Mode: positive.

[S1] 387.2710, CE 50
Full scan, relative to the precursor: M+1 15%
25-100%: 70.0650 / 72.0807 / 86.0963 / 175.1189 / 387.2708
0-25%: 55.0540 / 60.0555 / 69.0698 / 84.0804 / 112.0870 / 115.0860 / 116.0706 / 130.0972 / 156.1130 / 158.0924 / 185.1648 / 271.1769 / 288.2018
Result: [M+H]+ of C17H34N6O4; a weak lead is VIR, CCC(C)C(NC(=O)C(N)C(C)C)C(=O)NC(CCCN=C(N)N)C(=O)O or something close to it. Class: Polypeptides. (p = 0.52). Eluted at 9.5 min.
Possible structures for C17H34N6O4 [M+H]+ (probability): VIR, CCC(C)C(NC(=O)C(N)C(C)C)C(=O)NC(CCCN=C(N)N)C(=O)O 0.18; valylleucylarginine, CC(C)CC(NC(=O)C(N)C(C)C)C(=O)NC(CCCN=C(N)N)C(=O)O 0.10; something else 0.72
Peaks: 55.0540 = C4H7+; 69.0698 = C5H9+; 70.0650 = C4H8N+; 72.0807 = C4H10N+; 84.0804 = C5H10N+; 86.0963 = C5H12N+; 112.0870 = C5H10N3+; 115.0860 = C5H11N2O+; 116.0706 = C5H10NO2+; 130.0972 = C5H12N3O+; 156.1130 = C7H14N3O+; 158.0924 = C6H12N3O2+; 175.1189 = C6H15N4O2+; 185.1648 = C10H21N2O+; 271.1769 = C12H23N4O3+; 288.2018 = C12H26N5O3+; 387.2708 = C17H35N6O4+ (precursor)

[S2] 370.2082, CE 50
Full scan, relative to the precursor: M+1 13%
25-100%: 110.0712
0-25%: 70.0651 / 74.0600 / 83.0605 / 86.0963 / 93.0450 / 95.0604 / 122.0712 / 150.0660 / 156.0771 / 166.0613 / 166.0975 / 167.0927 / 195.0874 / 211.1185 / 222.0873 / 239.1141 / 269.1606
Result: [M+H]+ of C16H27N5O5; a weak lead is CCC(C)C(NC(=O)C(Cc1cnc[nH]1)NC(=O)C(N)C(C)O)C(=O)O or something close to it. Class: Polypeptides. (p = 0.51). Eluted at 9.6 min.
Peaks: 70.0651 = C4H8N+; 74.0600 = C3H8NO+; 83.0605 = C4H7N2+; 93.0450 = C5H5N2+; 95.0604 = C5H7N2+; 110.0712 = C5H8N3+; 122.0712 = C6H8N3+; 150.0660 = C7H8N3O+; 156.0771 = C6H10N3O2+; 166.0613 = C7H8N3O2+; 166.0975 = C8H12N3O+; 167.0927 = C7H11N4O+; 195.0874 = C8H11N4O2+; 222.0873 = C10H12N3O3+; 239.1141 = C10H15N4O3+; 269.1606 = C12H21N4O3+

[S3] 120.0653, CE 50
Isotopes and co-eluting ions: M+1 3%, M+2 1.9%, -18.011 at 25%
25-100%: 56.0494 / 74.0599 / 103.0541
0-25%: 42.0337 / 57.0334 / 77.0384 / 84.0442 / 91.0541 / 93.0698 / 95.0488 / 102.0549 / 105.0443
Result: Ion formula C4H10NO3+; adduct and structure open. Class: Carboxylic acids and derivatives. (p = 1.00). Eluted at 9.6 min.
Peaks: 56.0494 = C3H6N+; 57.0334 = C3H5O+; 74.0599 = C3H8NO+; 84.0442 = C4H6NO+; 102.0549 = C4H8NO2+

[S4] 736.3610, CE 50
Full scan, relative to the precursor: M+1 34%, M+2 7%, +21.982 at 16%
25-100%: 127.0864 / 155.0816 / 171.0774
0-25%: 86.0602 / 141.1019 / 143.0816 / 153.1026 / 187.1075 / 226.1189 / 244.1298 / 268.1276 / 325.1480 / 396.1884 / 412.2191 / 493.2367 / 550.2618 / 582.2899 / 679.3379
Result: C32H50N9O11+; most likely C32H49N9O11 as [M+H]+. No structure assigned. (p = 0.78). Eluted at 9.6 min.
Possible structures for C32H49N9O11 [M+H]+ (probability): CC(NC(=O)C1CCCN1C(=O)CNC(=O)C(C)NC(=O)C1CCCN1C(=O)CNC(=O)C1CC(O)CN1C(=O)C1CCCN1C(=O)CN)C(=O)O (in silico) 0.16; something else 0.84
Peaks: 86.0602 = C4H8NO+; 127.0864 = C6H11N2O+; 141.1019 = C7H13N2O+; 143.0816 = C6H11N2O2+; 153.1026 = C8H13N2O+; 155.0816 = C7H11N2O2+; 187.1075 = C8H15N2O3+; 226.1189 = C10H16N3O3+; 268.1276 = C10H16N6O3+•; 493.2367 = C17H33N8O9+; 550.2618 = C24H36N7O8+

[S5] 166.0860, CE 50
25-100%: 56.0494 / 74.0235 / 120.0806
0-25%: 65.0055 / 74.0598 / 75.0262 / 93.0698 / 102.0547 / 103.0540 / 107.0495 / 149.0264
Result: [M+H]+ of C9H11NO2, probably Phenylalanine, NC(Cc1ccccc1)C(=O)O. Class: Carboxylic acids and derivatives. (p = 0.85) The spectrum may be mixed. Eluted at 9.6 min.
Possible structures for C9H11NO2 [M+H]+ (probability): Phenylalanine, NC(Cc1ccccc1)C(=O)O 0.85; something else 0.15
Peaks: 56.0494 = C3H6N+; 74.0235 = C2H4NO2+; 102.0547 = C4H8NO2+; 103.0540 = C8H7+; 120.0806 = C8H10N+ phenylalanine immonium

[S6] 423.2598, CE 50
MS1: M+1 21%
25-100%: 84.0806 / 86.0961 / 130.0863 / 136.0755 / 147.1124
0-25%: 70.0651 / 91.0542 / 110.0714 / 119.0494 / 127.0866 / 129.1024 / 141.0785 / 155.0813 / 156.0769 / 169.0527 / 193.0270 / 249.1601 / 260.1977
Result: [M+H]+ of C21H34N4O5; a weak lead is tyrosylisoleucyllysine, CCC(C)C(NC(=O)C(N)Cc1ccc(O)cc1)C(=O)NC(CCCCN)C(=O)O or something close to it. Class: Polypeptides. (p = 0.53). Eluted at 9.6 min.
Possible structures for C21H34N4O5 [M+H]+ (probability): tyrosylleucyllysine, CC(C)CC(NC(=O)C(N)Cc1ccc(O)cc1)C(=O)NC(CCCCN)C(=O)O 0.18; tyrosylisoleucyllysine, CCC(C)C(NC(=O)C(N)Cc1ccc(O)cc1)C(=O)NC(CCCCN)C(=O)O 0.04; something else 0.78
Peaks: 70.0651 = C4H8N+; 84.0806 = C5H10N+; 86.0961 = C5H12N+; 91.0542 = C7H7+; 110.0714 = C5H8N3+; 119.0494 = C8H7O+; 127.0866 = C6H11N2O+; 129.1024 = C6H13N2O+; 130.0863 = C6H12NO2+; 136.0755 = C8H10NO+; 147.1124 = C6H15N2O2+; 155.0813 = C7H11N2O2+; 156.0769 = C6H10N3O2+; 249.1601 = C14H21N2O2+

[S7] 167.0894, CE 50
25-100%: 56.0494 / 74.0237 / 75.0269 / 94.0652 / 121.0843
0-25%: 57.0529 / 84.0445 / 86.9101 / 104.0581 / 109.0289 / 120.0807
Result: Ion formula C9H12NO2+; adduct and structure open. Class: Carboxylic acids and derivatives. What was isolated is the M+1 isotope of that ion. (p = 0.98) The spectrum may be mixed. Eluted at 9.6 min.

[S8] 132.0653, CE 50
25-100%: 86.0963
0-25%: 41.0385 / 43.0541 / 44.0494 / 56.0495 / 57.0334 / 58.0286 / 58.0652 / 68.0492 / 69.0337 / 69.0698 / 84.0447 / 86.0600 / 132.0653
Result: Ion formula C5H10NO3+; adduct and structure open. Some main peaks are unassigned, so the spectrum may be mixed. The spectrum may be mixed. Eluted at 9.6 min.

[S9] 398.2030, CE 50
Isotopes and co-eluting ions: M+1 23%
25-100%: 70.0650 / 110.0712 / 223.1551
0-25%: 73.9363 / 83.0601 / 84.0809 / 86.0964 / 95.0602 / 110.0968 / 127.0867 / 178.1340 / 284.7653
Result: [M+H]+ of C17H27N5O6; a weak lead is CC(C)CC(NC(=O)C(N)Cc1cnc[nH]1)C(=O)NC(CCC(=O)O)C(=O)O or something close to it. Class: Polypeptides. (p = 0.52). Eluted at 9.6 min.
Peaks: 70.0650 = C4H8N+; 83.0601 = C4H7N2+; 84.0809 = C5H10N+; 86.0964 = C5H12N+; 95.0602 = C5H7N2+; 110.0712 = C5H8N3+; 110.0968 = C7H12N+; 127.0867 = C6H11N2O+; 178.1340 = C10H16N3+; 223.1551 = C11H19N4O+

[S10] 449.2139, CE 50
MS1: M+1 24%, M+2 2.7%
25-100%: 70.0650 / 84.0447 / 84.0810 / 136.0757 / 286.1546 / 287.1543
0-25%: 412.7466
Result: Best ion formula, uncertain: C20H29N6O6+. (p = 0.50). Eluted at 9.6 min.
Peaks: 70.0650 = C4H8N+; 84.0447 = C4H6NO+; 84.0810 = C5H10N+; 136.0757 = C8H10NO+; 286.1546 = C16H20N3O2+

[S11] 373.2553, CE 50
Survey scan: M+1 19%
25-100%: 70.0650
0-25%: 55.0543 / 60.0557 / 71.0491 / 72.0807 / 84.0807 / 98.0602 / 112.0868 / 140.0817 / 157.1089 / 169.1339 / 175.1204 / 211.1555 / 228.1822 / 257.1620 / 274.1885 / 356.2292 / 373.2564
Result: [M+H]+ of C16H32N6O4; a weak lead is Arg-Val-Val, CC(C)C(NC(=O)C(NC(=O)C(N)CCCN=C(N)N)C(C)C)C(=O)O or something close to it. (p = 0.50). Eluted at 9.6 min.
Possible structures for C16H32N6O4 [M+H]+ (probability): Arg-Val-Val, CC(C)C(NC(=O)C(NC(=O)C(N)CCCN=C(N)N)C(C)C)C(=O)O 0.50; something else 0.50
Peaks: 70.0650 = C4H8N+; 71.0491 = C4H7O+; 72.0807 = C4H10N+; 112.0868 = C5H10N3+; 140.0817 = C6H10N3O+; 169.1339 = C9H17N2O+; 211.1555 = C10H19N4O+; 356.2292 = C16H30N5O4+; 373.2564 = C16H33N6O4+ (precursor)

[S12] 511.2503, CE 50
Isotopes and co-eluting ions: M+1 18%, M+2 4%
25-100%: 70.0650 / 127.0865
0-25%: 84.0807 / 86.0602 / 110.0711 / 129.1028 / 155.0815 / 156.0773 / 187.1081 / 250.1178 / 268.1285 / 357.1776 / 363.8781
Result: [M+H]+ of C22H34N6O8; a weak lead is CC(NC(=O)C1CCCN1C(=O)CNC(=O)C1CC(O)CN1C(=O)C1CCCN1C(=O)CN)C(=O)O or something close to it. Class: Polypeptides. (p = 0.53). Eluted at 9.6 min.
Possible structures for C22H34N6O8 [M+H]+ (probability): CC(NC(=O)C1CCCN1C(=O)CNC(=O)C1CC(O)CN1C(=O)C1CCCN1C(=O)CN)C(=O)O 0.53; something else 0.47
Peaks: 70.0650 = C4H8N+; 84.0807 = C5H10N+; 86.0602 = C4H8NO+; 110.0711 = C5H8N3+; 127.0865 = C6H11N2O+; 155.0815 = C7H11N2O2+; 156.0773 = C6H10N3O2+; 187.1081 = C8H15N2O3+

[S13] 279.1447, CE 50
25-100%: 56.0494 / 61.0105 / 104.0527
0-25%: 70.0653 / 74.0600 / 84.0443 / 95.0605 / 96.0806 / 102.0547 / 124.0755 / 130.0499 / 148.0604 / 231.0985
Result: Fragments with one fitting formula: 130.0499 C5H8NO3+, 102.0547 C4H8NO2+, 96.0806 C6H10N+, 84.0443 C4H6NO+, 74.0600 C3H8NO+, 56.0494 C3H6N+. Commonly read as 84.0443 (glutamate or glutamine fragment), though other structures fit. The spectrum may be mixed. Eluted at 9.6 min.

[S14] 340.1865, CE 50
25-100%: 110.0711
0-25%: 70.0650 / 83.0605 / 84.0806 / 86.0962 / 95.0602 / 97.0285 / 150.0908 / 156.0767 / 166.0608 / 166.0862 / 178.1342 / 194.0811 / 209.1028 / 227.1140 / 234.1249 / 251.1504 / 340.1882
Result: Best ion formula, uncertain: C16H26N3O5+. The call may need more than this one scan. (p = 0.69) The spectrum may be mixed. Eluted at 9.6 min.
Possible structures for C16H25N3O5 [M+H]+ (probability): CCC(C)C(NC(=O)C1CCC(=O)N1)C(=O)N1CCCC1C(=O)O 0.37; CC(C)CC(NC(=O)C1CCC(=O)N1)C(=O)N1CCCC1C(=O)O 0.07; something else 0.56
Peaks: 70.0650 = C4H8N+; 84.0806 = C5H10N+; 86.0962 = C5H12N+; 95.0602 = C5H7N2+; 97.0285 = C5H5O2+; 110.0711 = C5H8N3+; 150.0908 = C9H12NO+; 156.0767 = C6H10N3O2+; 166.0608 = C7H8N3O2+; 166.0862 = C9H12NO2+; 178.1342 = C10H16N3+; 194.0811 = C10H12NO3+; 227.1140 = C11H17NO4+•; 340.1882 = C16H26N3O5+ (precursor)

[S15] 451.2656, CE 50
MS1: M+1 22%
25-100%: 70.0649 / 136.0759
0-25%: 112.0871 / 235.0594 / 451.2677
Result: [M+H]+ of C21H34N6O5; a weak lead is Arg-Tyr-Ile, CCC(C)C(NC(=O)C(Cc1ccc(O)cc1)NC(=O)C(N)CCCN=C(N)N)C(=O)O or something close to it. Class: Polypeptides. A better scan would help confirm this. (p = 0.51). Eluted at 9.6 min.
Peaks: 70.0649 = C4H8N+; 112.0871 = C5H10N3+; 136.0759 = C8H10NO+; 235.0594 = C12H11O5+; 451.2677 = C21H35N6O5+ (precursor)

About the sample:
Species: Escherichia coli
Mass spectrometer: Thermo Orbitrap Exploris 240
Strain: clinical isolate
Time: 0 h
Dose: 4x MIC
Material: culture supernatant
Project: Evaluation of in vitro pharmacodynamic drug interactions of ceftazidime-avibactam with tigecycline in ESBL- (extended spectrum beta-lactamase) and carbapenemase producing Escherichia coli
